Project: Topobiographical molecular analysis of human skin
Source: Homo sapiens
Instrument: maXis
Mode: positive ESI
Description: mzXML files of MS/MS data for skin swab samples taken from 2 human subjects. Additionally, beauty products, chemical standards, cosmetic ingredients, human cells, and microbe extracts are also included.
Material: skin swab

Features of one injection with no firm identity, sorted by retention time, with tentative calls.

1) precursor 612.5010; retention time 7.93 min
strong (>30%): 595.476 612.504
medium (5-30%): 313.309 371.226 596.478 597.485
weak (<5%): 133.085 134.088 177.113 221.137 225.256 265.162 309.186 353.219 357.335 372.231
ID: Tentatively CCCCCCCCCCCCCCCCOCCOCCOCCOCCOCCOCCOCCOCCO or a related isomer (C32H66O9, [M+NH4]+).
Ranked candidates for C32H66O9 [M+NH4]+: 52% CCCCCCCCCCCCCCCCOCCOCCOCCOCCOCCOCCOCCOCCO; 48% something else

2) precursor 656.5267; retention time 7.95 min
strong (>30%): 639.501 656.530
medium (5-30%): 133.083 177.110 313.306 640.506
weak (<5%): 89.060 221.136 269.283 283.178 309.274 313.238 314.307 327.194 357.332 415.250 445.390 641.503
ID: Ion C34H74NO10+, likely [M+NH4]+ of C34H70O10; structure open.
Ranked candidates for C34H70O10 [M+NH4]+: 51% CCCCCCCCCCCCCCCCOCCOCCOCCOCCOCCOCCOCCOCCOCCO; 49% something else

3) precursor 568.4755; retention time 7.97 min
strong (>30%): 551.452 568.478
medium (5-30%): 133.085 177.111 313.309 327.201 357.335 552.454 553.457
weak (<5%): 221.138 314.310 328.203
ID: Tentatively CCCCCCCCCCCCCCCCOCCOCCOCCOCCOCCOCCOCCO or a related isomer (C30H62O8, [M+NH4]+).
Ranked candidates for C30H62O8 [M+NH4]+: 52% CCCCCCCCCCCCCCCCOCCOCCOCCOCCOCCOCCOCCO; 4% CCCCCCCCC(CCCCCC)COCCOCCOCCOCCOCCOCCOCCO; 44% something else

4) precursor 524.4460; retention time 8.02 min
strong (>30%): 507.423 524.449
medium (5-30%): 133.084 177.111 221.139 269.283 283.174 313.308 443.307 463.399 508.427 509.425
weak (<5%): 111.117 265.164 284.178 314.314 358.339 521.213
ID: Ion C28H62NO7+, likely [M+NH4]+ of C28H58O7; structure open. This scan alone may not settle the call.
Ranked candidates for C28H58O7 [M+NH4]+: 47% CCCCCCCCCCCCCCCCOCCOCCOCCOCCOCCOCCO; 53% something else

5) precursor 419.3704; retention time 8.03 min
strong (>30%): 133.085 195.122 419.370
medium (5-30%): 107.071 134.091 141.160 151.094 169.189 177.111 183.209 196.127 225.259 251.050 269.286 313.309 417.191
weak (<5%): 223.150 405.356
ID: Ion C24H51O5+, likely [M+H]+ of C24H50O5; structure open.
Ranked candidates for C24H50O5 [M+H]+: 44% 2-[2-[2-(2-hexadecoxyethoxy)ethoxy]ethoxy]ethanol, CCCCCCCCCCCCCCCCOCCOCCOCCOCCO; 4% CCCCCCC(CCC(CC)CCCC)OCCOCCOCCOCCO; 3% 2-[2-[2-(2-hexadecan-6-yloxyethoxy)ethoxy]ethoxy]ethanol, CCCCCCCCCCC(CCCCC)OCCOCCOCCOCCO; 49% something else

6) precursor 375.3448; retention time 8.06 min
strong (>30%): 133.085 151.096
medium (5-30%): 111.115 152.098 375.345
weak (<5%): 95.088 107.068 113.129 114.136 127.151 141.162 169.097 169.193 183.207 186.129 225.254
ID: Tentatively 2-[2-(2-hexadecoxyethoxy)ethoxy]ethanol, CCCCCCCCCCCCCCCCOCCOCCOCCO or a related isomer (C22H46O4, [M+H]+).
Ranked candidates for C22H46O4 [M+H]+: 51% 2-[2-(2-hexadecoxyethoxy)ethoxy]ethanol, CCCCCCCCCCCCCCCCOCCOCCOCCO; 5% 2-[2-[2-(2-hexyldecoxy)ethoxy]ethoxy]ethanol, CCCCCCCCC(CCCCCC)COCCOCCOCCO; 44% something else

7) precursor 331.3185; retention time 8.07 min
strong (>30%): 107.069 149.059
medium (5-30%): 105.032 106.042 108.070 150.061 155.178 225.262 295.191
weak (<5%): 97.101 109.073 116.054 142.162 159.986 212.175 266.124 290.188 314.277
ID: Best ion formula, uncertain: C20H43O3+.

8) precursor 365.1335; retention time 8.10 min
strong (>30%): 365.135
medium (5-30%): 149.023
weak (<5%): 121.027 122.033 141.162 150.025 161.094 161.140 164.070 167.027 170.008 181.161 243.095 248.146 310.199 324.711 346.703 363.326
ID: [M+Na]+ of C20H22O5; best candidate, uncertain: Di(propylene glycol) dibenzoate, CC(COCC(C)OC(=O)c1ccccc1)OC(=O)c1ccccc1. Likely class: Benzene and substituted derivatives. Another ion of the same compound would help confirm this.

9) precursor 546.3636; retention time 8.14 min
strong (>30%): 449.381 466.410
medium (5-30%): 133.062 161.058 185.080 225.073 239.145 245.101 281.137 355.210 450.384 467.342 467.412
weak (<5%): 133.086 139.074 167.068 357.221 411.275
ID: Best ion formula, uncertain: C25H56NO9S+. This scan alone may not settle the call.
Ranked candidates for C25H52O9S [M+NH4]+: 34% CCCCCCCCCCCCCCCOCCOCCOCCOCCOCCOS(=O)(=O)O; 66% something else

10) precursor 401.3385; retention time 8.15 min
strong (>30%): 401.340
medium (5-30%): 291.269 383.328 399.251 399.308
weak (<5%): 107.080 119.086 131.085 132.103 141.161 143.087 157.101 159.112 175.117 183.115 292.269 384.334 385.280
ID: Best ion formula, uncertain: C27H45O2+. This scan alone may not settle the call.

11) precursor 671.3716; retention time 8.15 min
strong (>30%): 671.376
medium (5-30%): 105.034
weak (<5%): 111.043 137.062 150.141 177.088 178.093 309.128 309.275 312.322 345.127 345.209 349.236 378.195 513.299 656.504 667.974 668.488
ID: Ion C36H56NaO10+, likely [M+Na]+ of C36H56O10; structure open. Another ion of the same compound would help confirm this.

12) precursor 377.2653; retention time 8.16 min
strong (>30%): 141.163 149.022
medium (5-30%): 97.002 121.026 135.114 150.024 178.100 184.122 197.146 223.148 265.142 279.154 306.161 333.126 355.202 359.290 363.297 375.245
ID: Ion C23H37O4+, likely [M+H]+ of C23H36O4; structure open. This scan alone may not settle the call.
Ranked candidates for C23H36O4 [M+H]+: 12% 2-O-decyl 1-O-pentyl benzene-1,2-dicarboxylate, CCCCCCCCCCOC(=O)c1ccccc1C(=O)OCCCCC; 5% 1-O-hexyl 2-O-(7-methyloctyl) benzene-1,2-dicarboxylate, CCCCCCOC(=O)c1ccccc1C(=O)OCCCCCCC(C)C; 4% 1-O-heptyl 2-O-(6-methylheptyl) benzene-1,2-dicarboxylate, CCCCCCCOC(=O)c1ccccc1C(=O)OCCCCCC(C)C; 3% 1-O-butyl 2-O-undecyl benzene-1,2-dicarboxylate, CCCCCCCCCCCOC(=O)c1ccccc1C(=O)OCCCC; 76% something else

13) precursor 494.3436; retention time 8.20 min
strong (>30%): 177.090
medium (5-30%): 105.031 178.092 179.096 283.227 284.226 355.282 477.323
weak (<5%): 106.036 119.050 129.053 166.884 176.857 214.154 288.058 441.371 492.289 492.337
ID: Ion C28H48NO6+, likely [M+NH4]+ of C28H44O6; structure open. This scan alone may not settle the call.

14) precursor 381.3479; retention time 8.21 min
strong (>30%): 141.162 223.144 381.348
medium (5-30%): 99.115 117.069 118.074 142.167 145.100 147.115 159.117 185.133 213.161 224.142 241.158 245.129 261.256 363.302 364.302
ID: Best ion formula, uncertain: C28H45+. This scan alone may not settle the call.

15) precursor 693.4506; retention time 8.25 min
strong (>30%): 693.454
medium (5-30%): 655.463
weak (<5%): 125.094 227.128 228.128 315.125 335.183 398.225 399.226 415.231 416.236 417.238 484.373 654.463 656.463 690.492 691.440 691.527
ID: Composition C37H66NaO10+; not identified further. Another ion of the same compound would help confirm this.
